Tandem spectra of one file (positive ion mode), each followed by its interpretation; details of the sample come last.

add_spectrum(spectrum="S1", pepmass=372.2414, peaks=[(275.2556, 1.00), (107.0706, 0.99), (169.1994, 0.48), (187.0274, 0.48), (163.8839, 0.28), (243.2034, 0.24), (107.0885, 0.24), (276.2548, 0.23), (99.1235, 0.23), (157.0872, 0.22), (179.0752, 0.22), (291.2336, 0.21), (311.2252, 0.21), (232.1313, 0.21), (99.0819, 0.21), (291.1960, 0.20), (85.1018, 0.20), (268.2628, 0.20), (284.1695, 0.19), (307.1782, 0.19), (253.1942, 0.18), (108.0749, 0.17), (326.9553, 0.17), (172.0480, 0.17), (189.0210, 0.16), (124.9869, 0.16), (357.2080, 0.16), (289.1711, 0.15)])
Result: Ion formula C16H38NO6S+; adduct and structure open. This scan alone may not settle the call. It comes off at 370 s.

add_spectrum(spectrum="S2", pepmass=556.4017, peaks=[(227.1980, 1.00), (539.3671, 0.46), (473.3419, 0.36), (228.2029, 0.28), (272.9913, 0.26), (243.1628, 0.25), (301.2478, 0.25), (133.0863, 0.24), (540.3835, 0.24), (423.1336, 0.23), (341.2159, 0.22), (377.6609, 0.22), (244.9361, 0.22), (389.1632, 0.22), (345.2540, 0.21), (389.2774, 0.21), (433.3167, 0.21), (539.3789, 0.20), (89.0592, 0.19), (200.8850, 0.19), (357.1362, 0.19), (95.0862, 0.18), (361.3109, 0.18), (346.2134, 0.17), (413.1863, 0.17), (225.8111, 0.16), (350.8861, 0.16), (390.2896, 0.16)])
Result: Fragments with one fitting formula: 95.0862 C7H11+, 89.0592 C4H9O2+. Possible markers: 89.0592 (polyethylene glycol unit). Formula: undetermined. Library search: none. It comes off at 365 s.

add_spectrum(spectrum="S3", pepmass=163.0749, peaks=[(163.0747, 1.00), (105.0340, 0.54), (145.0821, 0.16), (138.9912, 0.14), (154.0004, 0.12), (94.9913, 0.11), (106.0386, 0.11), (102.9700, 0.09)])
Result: C10H11O2+; most likely C10H10O2 as [M+H]+. No structure assigned. It comes off at 368 s.

add_spectrum(spectrum="S4", pepmass=355.2140, peaks=[(107.0705, 1.00, "C4H11O3+"), (275.2569, 0.17, "C16H35O3+ loss of SO3"), (187.0317, 0.14), (108.0770, 0.13), (145.9214, 0.11), (143.1110, 0.10), (77.8901, 0.09), (89.0618, 0.08), (139.1108, 0.08, "C9H15O+"), (259.1690, 0.08), (109.1011, 0.08, "C8H13+"), (135.0817, 0.07, "C9H11O+"), (333.2979, 0.07), (113.1361, 0.07), (163.1620, 0.06), (165.0924, 0.06), (341.2273, 0.06), (355.2120, 0.06, "precursor"), (220.9359, 0.06), (205.0438, 0.06), (217.1405, 0.05), (90.0640, 0.05), (85.1010, 0.05, "C6H13+"), (193.1259, 0.05, "C9H21O2S+"), (125.0802, 0.04), (259.2586, 0.04), (227.0858, 0.04), (296.3035, 0.04)])
Result: Likely 2-(2-dodecoxyethoxy)ethyl hydrogen sulfate, CCCCCCCCCCCCOCCOCCOS(=O)(=O)O or a close isomer (C16H34O6S, [M+H]+). Class: Organic sulfuric acids and derivatives. This scan alone may not settle the call. It comes off at 370 s.
Ranked candidates for C16H34O6S [M+H]+: 2-(2-dodecoxyethoxy)ethyl hydrogen sulfate, CCCCCCCCCCCCOCCOCCOS(=O)(=O)O, p=71%; other, p=29%

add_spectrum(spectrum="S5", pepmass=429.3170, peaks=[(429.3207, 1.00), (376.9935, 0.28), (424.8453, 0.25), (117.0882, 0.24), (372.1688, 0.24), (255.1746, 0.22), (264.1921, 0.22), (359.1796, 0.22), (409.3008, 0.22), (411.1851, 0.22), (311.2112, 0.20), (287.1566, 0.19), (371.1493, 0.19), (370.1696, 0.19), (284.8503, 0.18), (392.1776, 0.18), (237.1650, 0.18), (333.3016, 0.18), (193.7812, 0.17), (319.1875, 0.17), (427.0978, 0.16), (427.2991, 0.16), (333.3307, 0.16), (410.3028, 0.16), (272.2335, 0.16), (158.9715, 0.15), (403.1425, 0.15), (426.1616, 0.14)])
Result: Best ion formula, uncertain: C22H46NaO6+. Another ion of the same compound would help confirm this. Much of the strong signal is not assigned to this ion. It comes off at 382 s.

add_spectrum(spectrum="S6", pepmass=504.3198, peaks=[(407.3376, 1.00, "C22H47O6+ loss of H3NO3S"), (424.3629, 0.34), (425.3673, 0.32), (408.3399, 0.30), (133.0843, 0.09, "C6H13O3+"), (89.0621, 0.08), (409.3409, 0.07), (426.3617, 0.07), (289.2050, 0.07), (273.1718, 0.06), (151.0961, 0.05, "C6H15O4+"), (424.4415, 0.05), (239.1520, 0.05), (429.3316, 0.04), (217.1465, 0.04), (211.1191, 0.04, "C8H19O6+"), (127.1464, 0.04), (240.1634, 0.04)])
Result: Tentatively C12-alkyl-5-ethoxy-sulfate, CCCCCCCCCCCCOCCOCCOCCOCCOCCOS(=O)(=O)O or a related isomer (C22H46O9S, [M+NH4]+). It comes off at 381 s.
Ranked candidates for C22H46O9S [M+NH4]+: C12-alkyl-5-ethoxy-sulfate, CCCCCCCCCCCCOCCOCCOCCOCCOCCOS(=O)(=O)O, p=58%; other, p=42%

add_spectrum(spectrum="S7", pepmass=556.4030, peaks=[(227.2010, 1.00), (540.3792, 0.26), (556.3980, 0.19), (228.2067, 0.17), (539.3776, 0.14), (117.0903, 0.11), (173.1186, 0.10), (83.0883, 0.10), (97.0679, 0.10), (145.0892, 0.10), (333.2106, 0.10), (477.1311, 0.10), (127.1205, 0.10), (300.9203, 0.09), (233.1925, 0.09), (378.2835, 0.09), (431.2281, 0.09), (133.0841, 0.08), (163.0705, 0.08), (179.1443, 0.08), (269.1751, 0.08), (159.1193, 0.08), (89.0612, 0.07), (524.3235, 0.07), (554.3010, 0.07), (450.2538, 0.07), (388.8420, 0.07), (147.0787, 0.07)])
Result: Losses from the precursor: NH3 to 539.3776. Formula: undetermined. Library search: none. It comes off at 368 s.

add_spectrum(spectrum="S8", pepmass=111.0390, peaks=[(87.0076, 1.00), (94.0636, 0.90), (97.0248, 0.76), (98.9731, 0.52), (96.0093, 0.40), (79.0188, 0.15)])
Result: Formula: undetermined. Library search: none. It comes off at 362 s.

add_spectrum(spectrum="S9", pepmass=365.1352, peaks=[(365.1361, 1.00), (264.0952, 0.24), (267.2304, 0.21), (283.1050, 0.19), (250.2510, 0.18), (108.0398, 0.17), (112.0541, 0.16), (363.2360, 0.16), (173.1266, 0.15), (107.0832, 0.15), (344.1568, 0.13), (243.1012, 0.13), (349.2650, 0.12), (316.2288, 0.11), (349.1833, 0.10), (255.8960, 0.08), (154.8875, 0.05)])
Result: Ion formula C20H22NaO5+; adduct and structure open. Another ion of the same compound would help confirm this. It comes off at 383 s.

add_spectrum(spectrum="S10", pepmass=360.1797, peaks=[(163.0754, 1.00, "C10H11O2+"), (105.0350, 0.17), (164.0772, 0.10), (343.1593, 0.04)])
Result: [M+NH4]+ of C20H22O5; best candidate, uncertain: Di(propylene glycol) dibenzoate, CC(COCC(C)OC(=O)c1ccccc1)OC(=O)c1ccccc1. Class: Benzene and substituted derivatives. This scan alone may not settle the call. It comes off at 375 s.
Ranked candidates for C20H22O5 [M+NH4]+: Di(propylene glycol) dibenzoate, CC(COCC(C)OC(=O)c1ccccc1)OC(=O)c1ccccc1, p=56%; 2-(2-benzoyloxypropoxy)propyl benzoate, CC(COC(=O)c1ccccc1)OCC(C)OC(=O)c1ccccc1, p=10%; 2-(1-benzoyloxypropan-2-yloxy)propyl benzoate, CC(COC(=O)c1ccccc1)OC(C)COC(=O)c1ccccc1, p=5%; 3-(3-benzoyloxypropoxy)propyl benzoate, O=C(OCCCOCCCOC(=O)c1ccccc1)c1ccccc1, p=4%; other, p=25%

add_spectrum(spectrum="S11", pepmass=311.1641, peaks=[(135.0448, 1.00, "C8H7O2+"), (161.0954, 0.57, "C11H13O+"), (311.1630, 0.28, "precursor"), (136.0463, 0.11), (225.1459, 0.06), (133.0998, 0.06, "C10H13+"), (258.1716, 0.05), (134.8301, 0.05), (143.0659, 0.05), (309.1666, 0.05), (241.9496, 0.05), (295.2301, 0.04), (162.1014, 0.04), (307.1147, 0.04), (223.1696, 0.04), (263.0786, 0.04)])
Result: [M+H]+ of C20H22O3; best candidate, uncertain: Avobenzone, COc1ccc(C(=O)CC(=O)c2ccc(C(C)(C)C)cc2)cc1. Class: Linear 1,3-diarylpropanoids. This scan alone may not settle the call. It comes off at 373 s.
Ranked candidates for C20H22O3 [M+H]+: Avobenzone, COc1ccc(C(=O)CC(=O)c2ccc(C(C)(C)C)cc2)cc1, p=58%; other, p=42%

add_spectrum(spectrum="S12", pepmass=355.2145, peaks=[(107.0714, 1.00, "C4H11O3+"), (85.1003, 0.24, "C6H13+"), (187.0267, 0.24, "C4H11O6S+"), (296.2924, 0.17), (275.2540, 0.13), (339.3166, 0.11), (285.1252, 0.09), (89.0638, 0.09), (321.2291, 0.08, "C16H33O6+ loss of H2S"), (108.0770, 0.08), (161.1368, 0.08, "C9H21S+"), (129.0578, 0.08), (336.2767, 0.08), (121.1059, 0.07), (148.1027, 0.07), (97.1031, 0.07), (99.0779, 0.07), (201.9911, 0.07), (331.2141, 0.07), (314.2836, 0.07), (85.0330, 0.07), (127.1586, 0.07), (337.0245, 0.07), (262.2117, 0.07), (247.2440, 0.06), (355.2136, 0.06, "precursor"), (257.2458, 0.06, "C16H33O2+ loss of H2O4S"), (276.2538, 0.06)])
Result: Likely 2-(2-dodecoxyethoxy)ethyl hydrogen sulfate, CCCCCCCCCCCCOCCOCCOS(=O)(=O)O or a close isomer (C16H34O6S, [M+H]+). Class: Organic sulfuric acids and derivatives. This scan alone may not settle the call. It comes off at 368 s.
Ranked candidates for C16H34O6S [M+H]+: 2-(2-dodecoxyethoxy)ethyl hydrogen sulfate, CCCCCCCCCCCCOCCOCCOS(=O)(=O)O, p=71%; other, p=29%

add_spectrum(spectrum="S13", pepmass=372.2413, peaks=[(107.0713, 1.00, "C4H11O3+"), (275.2589, 0.83, "C16H35O3+ loss of H3NO3S"), (187.0276, 0.49, "C4H11O6S+"), (355.2160, 0.33, "C16H35O6S+ loss of NH3"), (276.2612, 0.31), (147.0618, 0.12), (148.0979, 0.12), (217.1873, 0.12), (149.1400, 0.12), (157.8479, 0.11), (268.2769, 0.11), (159.1193, 0.10, "C9H19S+"), (90.9263, 0.10), (357.2679, 0.10), (301.1721, 0.10), (261.0862, 0.10), (173.1160, 0.09, "C9H17O3+"), (333.1743, 0.09), (151.1080, 0.09), (336.3423, 0.09), (89.0614, 0.09), (124.9890, 0.09, "C2H5O4S+"), (225.1456, 0.09), (242.9832, 0.09), (239.1344, 0.08), (242.9089, 0.08), (289.2792, 0.08), (337.3384, 0.08)])
Result: Tentatively 2-(2-dodecoxyethoxy)ethyl hydrogen sulfate, CCCCCCCCCCCCOCCOCCOS(=O)(=O)O or a related isomer (C16H34O6S, [M+NH4]+). Class: Organic sulfuric acids and derivatives. This scan alone may not settle the call. It comes off at 368 s.
Ranked candidates for C16H34O6S [M+NH4]+: 2-(2-dodecoxyethoxy)ethyl hydrogen sulfate, CCCCCCCCCCCCOCCOCCOS(=O)(=O)O, p=58%; other, p=42%

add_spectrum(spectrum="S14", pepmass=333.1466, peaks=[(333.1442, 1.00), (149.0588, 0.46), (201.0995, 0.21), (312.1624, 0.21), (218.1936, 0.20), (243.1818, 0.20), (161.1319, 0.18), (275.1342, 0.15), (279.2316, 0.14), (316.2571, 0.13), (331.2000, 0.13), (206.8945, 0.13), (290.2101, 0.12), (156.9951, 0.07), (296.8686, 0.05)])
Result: Ion formula C20H22NaO3+; adduct and structure open. Another ion of the same compound would help confirm this. It comes off at 373 s.

add_spectrum(spectrum="S15", pepmass=570.4216, peaks=[(227.1986, 1.00, "C14H27O2+"), (228.2030, 0.28), (570.4218, 0.19, "precursor"), (553.4024, 0.15), (562.8548, 0.09), (131.0708, 0.08, "C6H11O3+"), (221.1407, 0.07), (396.7966, 0.07), (177.1150, 0.06), (247.2188, 0.06), (533.1728, 0.06), (225.1813, 0.05), (226.9620, 0.05), (291.2705, 0.05, "C20H35O+"), (343.2017, 0.05), (127.1496, 0.05), (133.0856, 0.05, "C6H13O3+"), (362.2827, 0.05), (287.1662, 0.05), (445.2100, 0.05), (95.0862, 0.05, "C7H11+"), (161.0988, 0.05), (568.3781, 0.05), (243.1504, 0.05), (568.8796, 0.05), (209.1477, 0.05), (447.1332, 0.05), (499.7857, 0.05)])
Result: Tentatively CCCCCCCCCCCC(=O)OCCOCCOCCOCCOCCOCCOCCOCCO or a related isomer (C28H56O10, [M+NH4]+). It comes off at 391 s.
Ranked candidates for C28H56O10 [M+NH4]+: CCCCCCCCCCCC(=O)OCCOCCOCCOCCOCCOCCOCCOCCO, p=69%; other, p=31%

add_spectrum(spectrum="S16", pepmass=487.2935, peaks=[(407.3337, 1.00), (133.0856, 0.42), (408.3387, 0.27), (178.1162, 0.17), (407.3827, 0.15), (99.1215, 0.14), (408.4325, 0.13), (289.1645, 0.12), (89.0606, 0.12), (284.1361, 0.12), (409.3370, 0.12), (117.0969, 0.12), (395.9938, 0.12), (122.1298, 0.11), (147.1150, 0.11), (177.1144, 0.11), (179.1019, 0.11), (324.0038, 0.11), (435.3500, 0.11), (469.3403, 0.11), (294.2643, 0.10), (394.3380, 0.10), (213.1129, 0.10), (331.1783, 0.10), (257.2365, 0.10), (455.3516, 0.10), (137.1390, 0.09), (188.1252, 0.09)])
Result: Best ion formula, uncertain: C22H47O9S+. Another ion of the same compound would help confirm this. Much of the strong signal is not assigned to this ion. It comes off at 383 s.

add_spectrum(spectrum="S17", pepmass=343.1524, peaks=[(163.0751, 1.00, "C10H11O2+"), (105.0335, 0.35, "C7H5O+"), (164.0785, 0.22), (312.1587, 0.11), (205.1538, 0.11), (93.8863, 0.10), (163.1010, 0.09), (125.0936, 0.09), (171.0065, 0.09), (106.0345, 0.09), (299.1780, 0.08), (341.3502, 0.08), (296.2385, 0.07), (341.2603, 0.07), (327.1962, 0.07), (112.1192, 0.07), (159.0115, 0.07), (135.1187, 0.07), (296.2967, 0.07), (310.1704, 0.06), (182.1207, 0.06), (186.0450, 0.06), (165.0771, 0.06), (166.0363, 0.06), (175.1517, 0.06), (215.1823, 0.06), (281.2115, 0.05), (240.2332, 0.05)])
Result: [M+H]+ of C20H22O5; best candidate, uncertain: Di(propylene glycol) dibenzoate, CC(COCC(C)OC(=O)c1ccccc1)OC(=O)c1ccccc1. Class: Benzene and substituted derivatives. It comes off at 375 s.
Ranked candidates for C20H22O5 [M+H]+: Di(propylene glycol) dibenzoate, CC(COCC(C)OC(=O)c1ccccc1)OC(=O)c1ccccc1, p=54%; 2-(2-benzoyloxypropoxy)propyl benzoate, CC(COC(=O)c1ccccc1)OCC(C)OC(=O)c1ccccc1, p=7%; 3-(3-benzoyloxypropoxy)propyl benzoate, O=C(OCCCOCCCOC(=O)c1ccccc1)c1ccccc1, p=5%; other, p=34%

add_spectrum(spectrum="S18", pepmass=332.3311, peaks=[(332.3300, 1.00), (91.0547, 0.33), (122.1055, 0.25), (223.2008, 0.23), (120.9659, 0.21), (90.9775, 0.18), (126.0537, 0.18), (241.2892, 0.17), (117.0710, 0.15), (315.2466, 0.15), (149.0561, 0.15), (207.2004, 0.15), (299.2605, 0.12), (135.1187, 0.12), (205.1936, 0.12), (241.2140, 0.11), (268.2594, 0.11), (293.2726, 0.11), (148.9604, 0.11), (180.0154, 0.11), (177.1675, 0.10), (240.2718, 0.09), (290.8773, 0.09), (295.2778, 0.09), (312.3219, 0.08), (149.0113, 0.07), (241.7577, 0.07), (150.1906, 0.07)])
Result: Best ion formula, uncertain: C23H42N+. Much of the strong signal is not assigned to this ion. It comes off at 396 s.

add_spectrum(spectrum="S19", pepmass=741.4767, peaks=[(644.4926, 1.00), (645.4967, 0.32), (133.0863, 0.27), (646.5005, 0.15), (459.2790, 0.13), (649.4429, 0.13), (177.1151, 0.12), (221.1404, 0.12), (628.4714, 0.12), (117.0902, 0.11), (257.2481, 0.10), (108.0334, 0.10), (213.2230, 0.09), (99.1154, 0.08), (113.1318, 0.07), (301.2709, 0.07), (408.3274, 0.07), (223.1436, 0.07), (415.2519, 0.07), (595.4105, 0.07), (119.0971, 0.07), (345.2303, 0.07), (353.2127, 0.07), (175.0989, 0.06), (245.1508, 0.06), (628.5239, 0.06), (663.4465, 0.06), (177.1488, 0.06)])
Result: Fragments with one fitting formula: 113.1318 C8H17+, 99.1154 C7H15+. Formula: undetermined. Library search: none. It comes off at 390 s.

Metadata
Organism or sample type: Homo sapiens
Instrument: maXis
Clinical group: healthy
Treatment: common beauty products applied
Time: week 5.5
Material: skin swab, Face
Method: C18 positive ESI, maXis Q-TOF
Title: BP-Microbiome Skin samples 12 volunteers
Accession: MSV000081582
